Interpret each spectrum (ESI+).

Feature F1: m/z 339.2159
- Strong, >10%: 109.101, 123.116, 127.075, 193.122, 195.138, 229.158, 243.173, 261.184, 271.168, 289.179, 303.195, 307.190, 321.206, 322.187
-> Losses from the precursor: CH4O to 307.190, 2 H2O to 303.195. Fragments with one fitting formula: 127.075 C7H11O2+, 123.116 C9H15+, 109.101 C8H13+. Elutes at 9.2 min.

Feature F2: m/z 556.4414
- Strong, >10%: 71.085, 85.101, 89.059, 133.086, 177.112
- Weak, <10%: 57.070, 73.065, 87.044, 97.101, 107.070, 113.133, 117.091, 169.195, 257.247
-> Tentatively Octaethylene glycol monododecyl ether, CCCCCCCCCCCCOCCOCCOCCOCCOCCOCCOCCOCCO or a related isomer (C28H58O9, [M+NH4]+). Likely class: Organooxygen compounds. Confidence 0.56. Elutes at 10.3 min.
Chance of each structure for C28H58O9 [M+NH4]+: 0.56 Octaethylene glycol monododecyl ether, CCCCCCCCCCCCOCCOCCOCCOCCOCCOCCOCCOCCO | 0.44 other

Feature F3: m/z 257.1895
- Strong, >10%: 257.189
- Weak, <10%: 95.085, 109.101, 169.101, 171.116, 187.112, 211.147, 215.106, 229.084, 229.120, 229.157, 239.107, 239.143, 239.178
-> Losses from the precursor: H2O to 239.178, C2H4 to 229.157, C2H6O to 211.147. The ion is C18H25O+. Confidence 1.00. Elutes at 9.4 min.

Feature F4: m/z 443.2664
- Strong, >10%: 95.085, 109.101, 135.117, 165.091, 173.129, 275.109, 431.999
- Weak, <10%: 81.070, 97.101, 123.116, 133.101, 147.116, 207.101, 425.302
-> Fragments with one fitting formula: 165.091 C10H13O2+, 135.117 C10H15+, 123.116 C9H15+, 109.101 C8H13+, 95.085 C7H11+. Elutes at 9.7 min.

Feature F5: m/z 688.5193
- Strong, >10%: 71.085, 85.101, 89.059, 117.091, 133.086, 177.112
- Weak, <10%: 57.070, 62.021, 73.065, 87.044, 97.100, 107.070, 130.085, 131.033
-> Tentatively CCCCCCCCCCCCOCCOCCOCCOCCOCCOCCOCCOCCOCCOCCOCCO or a related isomer (C34H70O12, [M+NH4]+). Likely class: Organooxygen compounds. Confidence 0.55. Elutes at 10.4 min.
Chance of each structure for C34H70O12 [M+NH4]+: 0.55 CCCCCCCCCCCCOCCOCCOCCOCCOCCOCCOCCOCCOCCOCCOCCO | 0.45 other

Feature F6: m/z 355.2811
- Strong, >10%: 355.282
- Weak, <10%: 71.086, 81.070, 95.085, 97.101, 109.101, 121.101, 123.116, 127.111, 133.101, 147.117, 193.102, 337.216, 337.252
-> C19H40NaO4+; most likely C19H40O4 as [M+Na]+. No structure assigned. Another ion of the same compound would help confirm this. Confidence 0.88. Elutes at 10.5 min.

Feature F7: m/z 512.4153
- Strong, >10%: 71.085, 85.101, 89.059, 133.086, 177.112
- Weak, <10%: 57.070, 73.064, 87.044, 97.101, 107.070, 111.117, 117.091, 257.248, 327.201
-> Tentatively Dodecylheptaglycol, CCCCCCCCCCCCOCCOCCOCCOCCOCCOCCOCCO or a related isomer (C26H54O8, [M+NH4]+). Confidence 0.69. Elutes at 10.1 min.
Chance of each structure for C26H54O8 [M+NH4]+: 0.69 Dodecylheptaglycol, CCCCCCCCCCCCOCCOCCOCCOCCOCCOCCOCCO | 0.31 other

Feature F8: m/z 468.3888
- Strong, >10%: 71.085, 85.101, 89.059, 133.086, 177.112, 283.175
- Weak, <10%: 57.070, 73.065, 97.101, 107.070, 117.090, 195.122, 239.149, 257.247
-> C24H54NO7+; most likely C24H50O7 as [M+NH4]+. No structure assigned. Likely class: Organooxygen compounds. Confidence 0.81. Elutes at 10.1 min.
Chance of each structure for C24H50O7 [M+NH4]+: 0.38 Hexaethylene glycol monododecyl ether, CCCCCCCCCCCCOCCOCCOCCOCCOCCOCCO | 0.05 CCCCCCCCCCC(C)OCCOCCOCCOCCOCCOCCO (in silico) | 0.57 other

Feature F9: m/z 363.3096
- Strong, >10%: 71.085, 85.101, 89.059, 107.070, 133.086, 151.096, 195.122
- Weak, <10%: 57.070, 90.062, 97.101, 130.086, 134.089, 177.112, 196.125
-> Tentatively 3,6,9,12-Tetraoxatetracosan-1-ol, CCCCCCCCCCCCOCCOCCOCCOCCO or a related isomer (C20H42O5, [M+H]+). Likely class: Organooxygen compounds. Confidence 0.65. Elutes at 9.6 min.
Chance of each structure for C20H42O5 [M+H]+: 0.65 3,6,9,12-Tetraoxatetracosan-1-ol, CCCCCCCCCCCCOCCOCCOCCOCCO | 0.35 other

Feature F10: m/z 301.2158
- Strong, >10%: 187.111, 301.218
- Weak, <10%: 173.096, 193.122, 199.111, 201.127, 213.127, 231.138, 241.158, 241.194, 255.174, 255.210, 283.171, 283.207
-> Tentative formulas, best first: C20H29O2+ (score 0.93, explains 78%). Elutes at 9.3 min.

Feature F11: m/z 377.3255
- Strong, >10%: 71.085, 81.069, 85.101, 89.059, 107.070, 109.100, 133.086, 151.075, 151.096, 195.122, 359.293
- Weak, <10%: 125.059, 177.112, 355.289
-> Tentatively 2-[2-[2-(2-tridecoxyethoxy)ethoxy]ethoxy]ethanol, CCCCCCCCCCCCCOCCOCCOCCOCCO or a related isomer (C21H44O5, [M+H]+). Likely class: Organooxygen compounds. Confidence 0.55. Elutes at 10.5 min.
Chance of each structure for C21H44O5 [M+H]+: 0.55 2-[2-[2-(2-tridecoxyethoxy)ethoxy]ethoxy]ethanol, CCCCCCCCCCCCCOCCOCCOCCOCCO | 0.45 other

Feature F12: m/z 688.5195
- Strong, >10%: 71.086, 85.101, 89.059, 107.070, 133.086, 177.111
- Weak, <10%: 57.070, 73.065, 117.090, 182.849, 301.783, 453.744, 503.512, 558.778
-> Tentatively CCCCCCCCCCCCOCCOCCOCCOCCOCCOCCOCCOCCOCCOCCOCCO or a related isomer (C34H70O12, [M+NH4]+). Likely class: Organooxygen compounds. Confidence 0.54. Elutes at 10.0 min.
Chance of each structure for C34H70O12 [M+NH4]+: 0.54 CCCCCCCCCCCCOCCOCCOCCOCCOCCOCCOCCOCCOCCOCCOCCO | 0.46 other

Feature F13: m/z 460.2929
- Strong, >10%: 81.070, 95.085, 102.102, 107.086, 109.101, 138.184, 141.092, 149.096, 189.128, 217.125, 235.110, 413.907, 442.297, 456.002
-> Tentative composition C20H46NO8S+. This spectrum alone may not be enough to confirm it. Elutes at 9.7 min.

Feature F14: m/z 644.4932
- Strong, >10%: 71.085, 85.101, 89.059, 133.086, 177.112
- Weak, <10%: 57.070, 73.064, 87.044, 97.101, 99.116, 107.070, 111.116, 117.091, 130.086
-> Tentatively CCCCCCCCCCCCOCCOCCOCCOCCOCCOCCOCCOCCOCCOCCO or a related isomer (C32H66O11, [M+NH4]+). Confidence 0.52. Elutes at 10.1 min.
Chance of each structure for C32H66O11 [M+NH4]+: 0.52 CCCCCCCCCCCCOCCOCCOCCOCCOCCOCCOCCOCCOCCOCCO | 0.48 other

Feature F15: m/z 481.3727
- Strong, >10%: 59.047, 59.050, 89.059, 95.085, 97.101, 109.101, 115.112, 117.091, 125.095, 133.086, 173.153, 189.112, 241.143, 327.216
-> C25H53O8+; most likely C25H52O8 as [M+H]+. No structure assigned. Likely class: Organooxygen compounds. Confidence 0.79. Elutes at 9.6 min.

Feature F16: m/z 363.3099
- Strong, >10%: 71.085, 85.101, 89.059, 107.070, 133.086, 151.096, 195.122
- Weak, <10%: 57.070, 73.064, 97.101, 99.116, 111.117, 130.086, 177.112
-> Tentatively 3,6,9,12-Tetraoxatetracosan-1-ol, CCCCCCCCCCCCOCCOCCOCCOCCO or a related isomer (C20H42O5, [M+H]+). Likely class: Organooxygen compounds. Confidence 0.65. Elutes at 10.2 min.
Chance of each structure for C20H42O5 [M+H]+: 0.65 3,6,9,12-Tetraoxatetracosan-1-ol, CCCCCCCCCCCCOCCOCCOCCOCCO | 0.35 other

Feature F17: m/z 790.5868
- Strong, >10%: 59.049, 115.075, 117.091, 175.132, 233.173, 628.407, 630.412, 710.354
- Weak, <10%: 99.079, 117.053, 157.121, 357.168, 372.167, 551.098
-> Tentatively CC(O)COC(C)COC(C)COC(C)COC(C)COC(C)COC(C)COC(C)COC(C)COC(C)COC(C)COC(C)COC(C)CO (C39H80O14, [M+NH4]+). Likely class: Organooxygen compounds. Confidence 0.65. Elutes at 9.4 min.
Chance of each structure for C39H80O14 [M+NH4]+: 0.65 CC(O)COC(C)COC(C)COC(C)COC(C)COC(C)COC(C)COC(C)COC(C)COC(C)COC(C)COC(C)COC(C)CO | 0.35 other

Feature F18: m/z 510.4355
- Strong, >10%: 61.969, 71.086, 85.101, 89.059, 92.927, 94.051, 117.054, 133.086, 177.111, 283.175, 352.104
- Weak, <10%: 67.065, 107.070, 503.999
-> C27H60NO7+; most likely C27H56O7 as [M+NH4]+. No structure assigned. Likely class: Organooxygen compounds. A better scan would help confirm this. Confidence 0.93. Elutes at 10.4 min.
Chance of each structure for C27H56O7 [M+NH4]+: 0.45 CCCCCCCCCCCCCCCOCCOCCOCCOCCOCCOCCO | 0.55 other

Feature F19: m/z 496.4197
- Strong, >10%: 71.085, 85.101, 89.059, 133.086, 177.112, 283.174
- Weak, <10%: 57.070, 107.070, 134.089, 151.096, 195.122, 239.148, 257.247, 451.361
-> C26H58NO7+; most likely C26H54O7 as [M+NH4]+. No structure assigned. Confidence 0.87. Elutes at 10.1 min.
Chance of each structure for C26H54O7 [M+NH4]+: 0.30 3,6,9,12,15,18-Hexaoxadotriacontan-1-ol, CCCCCCCCCCCCCCOCCOCCOCCOCCOCCOCCO | 0.07 CCCCCCCCCCCCC(C)OCCOCCOCCOCCOCCOCCO (in silico) | 0.63 other

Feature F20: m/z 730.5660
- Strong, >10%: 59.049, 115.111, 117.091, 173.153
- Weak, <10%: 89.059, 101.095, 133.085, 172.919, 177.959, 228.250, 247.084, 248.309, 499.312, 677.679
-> C37H80NO12+; most likely C37H76O12 as [M+NH4]+. No structure assigned. Confidence 0.85. Elutes at 10.5 min.
Chance of each structure for C37H76O12 [M+NH4]+: 0.35 CCCCOCC(C)OCC(C)OCC(C)OCC(C)OCC(C)OCC(C)OCC(C)OCC(C)OCC(C)OCC(C)OCC(C)O | 0.20 CCCCOC(C)COC(C)COC(C)COC(C)COC(C)COC(C)COC(C)COC(C)COC(C)COC(C)COC(C)CO | 0.03 CCCCOCCCOCCCOCCCOCCCOCCCOCCCOCCCOCCCOCCCOCCCOCCCO | 0.42 other

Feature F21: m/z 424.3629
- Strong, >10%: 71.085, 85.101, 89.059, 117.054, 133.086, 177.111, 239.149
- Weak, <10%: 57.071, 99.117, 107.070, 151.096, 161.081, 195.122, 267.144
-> Likely Laureth-5, CCCCCCCCCCCCOCCOCCOCCOCCOCCO or a close isomer (C22H46O6, [M+NH4]+). Likely class: Organooxygen compounds. Confidence 0.89. Elutes at 10.0 min.
Chance of each structure for C22H46O6 [M+NH4]+: 0.47 Laureth-5, CCCCCCCCCCCCOCCOCCOCCOCCOCCO | 0.04 CCCCCCCC(C)CCCOCCOCCOCCOCCOCCO | 0.03 CCCCCCC(C)CCCCOCCOCCOCCOCCOCCO | 0.46 other

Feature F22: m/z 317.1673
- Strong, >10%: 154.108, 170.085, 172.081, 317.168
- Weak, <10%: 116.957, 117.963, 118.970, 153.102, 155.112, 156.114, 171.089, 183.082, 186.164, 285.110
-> Fragments with one fitting formula: 154.108 C6H12N5+, 153.102 C8H13N2O+. Elutes at 9.3 min.

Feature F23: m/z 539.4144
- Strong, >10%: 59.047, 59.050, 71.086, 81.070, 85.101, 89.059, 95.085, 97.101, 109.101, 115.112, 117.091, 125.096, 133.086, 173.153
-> C28H59O9+; most likely C28H58O9 as [M+H]+. No structure assigned. Likely class: Organooxygen compounds. Confidence 0.76. Elutes at 9.8 min.
Chance of each structure for C28H58O9 [M+H]+: 0.10 CCCCOCC(C)OCC(C)OCC(C)OCC(C)OCC(C)OCC(C)OCC(C)OCC(C)O | 0.04 CCCCOC(C)COC(C)COC(C)COC(C)COC(C)COC(C)COC(C)COC(C)CO | 0.86 other

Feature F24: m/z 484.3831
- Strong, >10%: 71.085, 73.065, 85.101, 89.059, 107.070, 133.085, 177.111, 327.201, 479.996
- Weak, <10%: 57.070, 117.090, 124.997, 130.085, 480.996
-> Tentatively CCCCCCCCCCOCCOCCOCCOCCOCCOCCOCCO or a related isomer (C24H50O8, [M+NH4]+). Likely class: Organooxygen compounds. Confidence 0.64. Elutes at 9.5 min.
Chance of each structure for C24H50O8 [M+NH4]+: 0.64 CCCCCCCCCCOCCOCCOCCOCCOCCOCCOCCO | 0.36 other

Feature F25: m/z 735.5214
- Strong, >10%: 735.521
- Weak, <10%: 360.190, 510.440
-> C37H76NaO12+; most likely C37H76O12 as [M+Na]+. No structure assigned. Likely class: Organooxygen compounds. Another ion of the same compound would help confirm this. Confidence 0.82. Elutes at 10.5 min.

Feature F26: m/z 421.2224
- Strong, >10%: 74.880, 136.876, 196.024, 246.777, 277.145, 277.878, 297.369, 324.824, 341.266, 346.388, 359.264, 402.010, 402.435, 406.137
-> Losses from the precursor: SO3 to 341.266. Tentative composition C18H38NaO7S+. A better scan would help confirm this. Elutes at 9.5 min.

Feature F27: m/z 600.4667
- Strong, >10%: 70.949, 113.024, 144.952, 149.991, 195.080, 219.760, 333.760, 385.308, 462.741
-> The ion is C30H66NO10+. A better scan would help confirm this. Elutes at 9.6 min.

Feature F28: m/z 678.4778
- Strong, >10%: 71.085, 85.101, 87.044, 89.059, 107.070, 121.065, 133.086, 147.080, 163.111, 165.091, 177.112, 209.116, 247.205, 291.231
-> Tentatively CCCCCCCCCc1ccc(OCCOCCOCCOCCOCCOCCOCCOCCOCCOCCO)cc1 or a related isomer (C35H64O11, [M+NH4]+). Confidence 0.52. Elutes at 9.9 min.
Chance of each structure for C35H64O11 [M+NH4]+: 0.17 CCCCCCCCCc1ccc(OCCOCCOCCOCCOCCOCCOCCOCCOCCOCCO)cc1 | 0.14 CCCCCCC(C)(C)c1ccc(OCCOCCOCCOCCOCCOCCOCCOCCOCCOCCO)cc1 | 0.06 CC(C)CC(C)CC(C)c1ccc(OCCOCCOCCOCCOCCOCCOCCOCCOCCOCCO)cc1 | 0.63 other

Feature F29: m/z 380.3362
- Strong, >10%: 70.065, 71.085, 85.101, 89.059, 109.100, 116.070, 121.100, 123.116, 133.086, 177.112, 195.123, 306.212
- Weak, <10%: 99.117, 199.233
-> Tentative composition C20H46NO5+. Confidence 0.80. Elutes at 9.7 min.

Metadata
Source given for the study: environmental samples
Acquired on: LTQ Orbitrap Elite
Sample: material: sea spray aerosol on filter
Title: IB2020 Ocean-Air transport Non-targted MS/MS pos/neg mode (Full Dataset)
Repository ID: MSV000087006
